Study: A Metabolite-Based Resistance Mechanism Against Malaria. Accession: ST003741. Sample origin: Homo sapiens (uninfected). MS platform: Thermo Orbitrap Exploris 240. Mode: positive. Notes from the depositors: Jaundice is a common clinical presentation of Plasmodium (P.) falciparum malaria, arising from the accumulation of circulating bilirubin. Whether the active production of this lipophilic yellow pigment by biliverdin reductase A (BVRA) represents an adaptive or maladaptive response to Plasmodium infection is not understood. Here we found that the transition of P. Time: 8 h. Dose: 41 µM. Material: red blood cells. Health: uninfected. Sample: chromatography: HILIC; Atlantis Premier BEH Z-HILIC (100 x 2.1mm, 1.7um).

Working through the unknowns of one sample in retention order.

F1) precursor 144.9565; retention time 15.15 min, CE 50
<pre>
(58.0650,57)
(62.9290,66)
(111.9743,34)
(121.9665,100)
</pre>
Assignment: Reads as inorganic or metal-containing ion. The spectrum may be mixed.

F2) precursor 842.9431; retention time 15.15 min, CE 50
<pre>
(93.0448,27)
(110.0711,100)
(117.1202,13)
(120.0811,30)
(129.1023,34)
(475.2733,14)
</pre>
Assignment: No annotation. The spectrum may be mixed.

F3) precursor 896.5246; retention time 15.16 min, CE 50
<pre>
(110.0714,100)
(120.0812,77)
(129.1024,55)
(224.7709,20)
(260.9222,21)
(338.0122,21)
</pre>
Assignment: Unknown.

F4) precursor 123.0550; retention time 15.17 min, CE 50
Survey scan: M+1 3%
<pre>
(76.0943,8)
(80.0492,21) C5H6N+ (HNCO lost)
(98.8978,4)
(123.0552,100) C6H7N2O+ precursor
</pre>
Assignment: Ion C6H7N2O+, likely [M+H]+ of C6H6N2O; structure open.
Structure candidates for C6H6N2O [M+H]+, most likely first: Nicotinamide, NC(=O)c1cccnc1: 43%; Isonicotinamide, NC(=O)c1ccncc1: 7%; 4H-pyrrolo[1,2-e][1,2,5]oxadiazine, C1=NOc2cccn2C1: 4%; something else: 46%

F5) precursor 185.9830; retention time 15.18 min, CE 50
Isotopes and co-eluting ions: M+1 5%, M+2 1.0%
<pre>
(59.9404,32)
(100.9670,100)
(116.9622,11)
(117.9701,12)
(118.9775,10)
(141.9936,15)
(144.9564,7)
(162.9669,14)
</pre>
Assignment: Reads as inorganic or metal-containing ion.

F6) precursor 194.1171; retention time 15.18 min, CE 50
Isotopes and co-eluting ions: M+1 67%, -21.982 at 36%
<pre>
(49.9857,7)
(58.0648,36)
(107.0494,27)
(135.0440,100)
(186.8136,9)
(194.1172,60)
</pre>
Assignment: Precursor loses C3H9N to 135.0440.

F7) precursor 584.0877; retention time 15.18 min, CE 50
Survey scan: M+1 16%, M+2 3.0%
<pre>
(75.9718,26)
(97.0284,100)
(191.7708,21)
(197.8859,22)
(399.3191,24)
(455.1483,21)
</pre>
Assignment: Tentative composition C15H28N3O17P2+.

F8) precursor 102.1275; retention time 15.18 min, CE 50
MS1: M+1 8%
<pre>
(46.0650,6) C2H8N+ (C4H8 lost)
(74.0964,7) C4H12N+ (C2H4 lost)
(102.1276,100) C6H16N+ precursor
</pre>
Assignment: Ion C6H16N+, likely [M+H]+ of C6H15N; structure open. Likely class: Organonitrogen compounds. This scan alone may not settle the call.
Structure candidates for C6H15N [M+H]+, most likely first: Triethylamine, CCN(CC)CC: 44%; hexylamine, CCCCCCN: 6%; something else: 50%

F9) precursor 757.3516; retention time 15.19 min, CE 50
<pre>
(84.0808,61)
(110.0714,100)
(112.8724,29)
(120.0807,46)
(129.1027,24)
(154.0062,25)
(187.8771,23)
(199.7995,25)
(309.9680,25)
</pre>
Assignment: No annotation. The spectrum may be mixed.

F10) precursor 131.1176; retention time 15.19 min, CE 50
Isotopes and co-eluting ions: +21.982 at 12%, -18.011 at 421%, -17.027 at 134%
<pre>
(88.0759,16) C4H10NO+ (C2H5N lost)
(99.9981,14)
(131.1178,100) C6H15N2O+ precursor
</pre>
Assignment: Ion C6H15N2O+, likely [M+H]+ of C6H14N2O; structure open. This scan alone may not settle the call.

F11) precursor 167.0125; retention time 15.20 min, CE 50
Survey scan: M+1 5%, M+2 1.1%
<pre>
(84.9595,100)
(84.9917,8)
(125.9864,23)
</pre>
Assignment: Likely calcium adduct ion: CaC5H7N2O2+. This scan alone may not settle the call.

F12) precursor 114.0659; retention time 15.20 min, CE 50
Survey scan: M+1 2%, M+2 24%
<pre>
(44.0494,87) C2H6N+ (C2H2N2O lost)
(58.0652,5) C3H8N+ (CN2O lost)
(68.0497,6)
(72.0809,15)
(81.9762,5)
(86.0599,4)
(86.0714,8) C3H8N3+ (CO lost)
(91.0579,5)
(114.0659,100) C4H8N3O+ precursor
</pre>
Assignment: Likely Creatinine, CN1CC(=O)NC1=N (C4H7N3O, [M+H]+). Likely class: Carboxylic acids and derivatives.
Structure candidates for C4H7N3O [M+H]+, most likely first: Creatinine, CN1CC(=O)NC1=N: 86%; something else: 14%

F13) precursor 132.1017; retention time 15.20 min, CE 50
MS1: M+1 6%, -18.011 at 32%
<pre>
(44.0495,12) C2H6N+ (C4H8O2 lost)
(69.0698,8) C5H9+ (CH5NO2 lost)
(86.0963,100) C5H12N+ (CH2O2 lost)
(132.1030,5) C6H14NO2+ precursor
</pre>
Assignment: [M+H]+ of C6H13NO2; probably Leucine, CC(C)CC(N)C(=O)O or a near isomer. Likely class: Carboxylic acids and derivatives.
Structure candidates for C6H13NO2 [M+H]+, most likely first: Leucine, CC(C)CC(N)C(=O)O: 82%; something else: 18%

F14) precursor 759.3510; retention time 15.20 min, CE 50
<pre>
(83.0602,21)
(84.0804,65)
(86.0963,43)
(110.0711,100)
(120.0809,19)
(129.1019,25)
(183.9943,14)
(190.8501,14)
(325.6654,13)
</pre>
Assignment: Not annotated. The spectrum may be mixed.

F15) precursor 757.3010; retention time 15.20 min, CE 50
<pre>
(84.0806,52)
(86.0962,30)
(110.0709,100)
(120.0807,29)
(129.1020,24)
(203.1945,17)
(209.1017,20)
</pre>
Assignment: Not annotated. The spectrum may be mixed.
